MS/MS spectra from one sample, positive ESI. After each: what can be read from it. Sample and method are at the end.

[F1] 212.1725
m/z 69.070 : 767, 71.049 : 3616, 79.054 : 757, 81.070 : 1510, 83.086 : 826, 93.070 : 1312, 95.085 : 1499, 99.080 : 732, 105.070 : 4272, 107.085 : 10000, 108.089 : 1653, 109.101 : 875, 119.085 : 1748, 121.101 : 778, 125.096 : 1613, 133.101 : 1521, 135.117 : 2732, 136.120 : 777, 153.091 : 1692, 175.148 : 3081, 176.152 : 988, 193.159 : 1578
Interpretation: Ion C13H23O2+, likely [M+H]+ of C13H22O2; structure open. The selected precursor is its M+1 isotope peak. Elutes at 3.9 min.

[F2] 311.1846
m/z 71.049 : 3379 [C4H7O+], 81.070 : 3191 [C6H9+], 93.070 : 3127 [C7H9+], 95.049 : 3259 [C6H7O+], 95.086 : 5361 [C7H11+], 97.065 : 3186 [C6H9O+], 99.044 : 3147 [C5H7O2+], 99.080 : 3347 [C6H11O+], 105.070 : 3025 [C8H9+], 107.086 : 5493 [C8H11+], 109.065 : 4109 [C7H9O+], 109.101 : 2915 [C8H13+], 111.080 : 4753 [C7H11O+], 119.086 : 3115 [C9H11+], 123.080 : 5166, 125.060 : 3667 [C7H9O2+], 125.096 : 10000, 133.101 : 2939, 135.081 : 3127, 167.107 : 2925 [C10H15O2+], 183.102 : 3040 [C10H15O3+], 311.183 : 4915 [precursor]
Interpretation: Best ion formula, uncertain: C17H27O5+. Elutes at 4.1 min.
Candidates for C17H26O5 [M+H]+, with the chance of each: Botrydial, CC(=O)OC1CC(C)C(C=O)C2(O)C1C(C)(C)CC2(C)C=O, p=0.10; Penisporolide B, CCCC(=O)CCC1CCC2(CC3OC(=O)C(C)(C)C3O2)O1, p=0.03; something else, p=0.87

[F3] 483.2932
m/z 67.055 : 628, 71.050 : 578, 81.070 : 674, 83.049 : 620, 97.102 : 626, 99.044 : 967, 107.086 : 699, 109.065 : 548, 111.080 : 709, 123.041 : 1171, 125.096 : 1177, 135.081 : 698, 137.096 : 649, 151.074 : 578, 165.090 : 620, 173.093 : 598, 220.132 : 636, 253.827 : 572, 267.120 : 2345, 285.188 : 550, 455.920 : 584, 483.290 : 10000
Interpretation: Low-mass fragments fit 137.096 C9H13O+, 111.080 C7H11O+, 109.065 C7H9O+, 99.044 C5H7O2+, 97.102 C7H13+, 83.049 C5H7O+, 81.070 C6H9+, 71.050 C4H7O+, 67.055 C5H7+. No formula scored well. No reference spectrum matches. Elutes at 3.9 min.

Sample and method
Organism: Homo sapiens
Acquired on: Q Exactive
Sample metadata: extract: ethanol-water (9:1); material: stool; treatment: sleep restriction/sleep loss; method: C18 reverse phase, positive mode, Q Exactive; time: visit 2
Dataset: ONR Primary - Stool
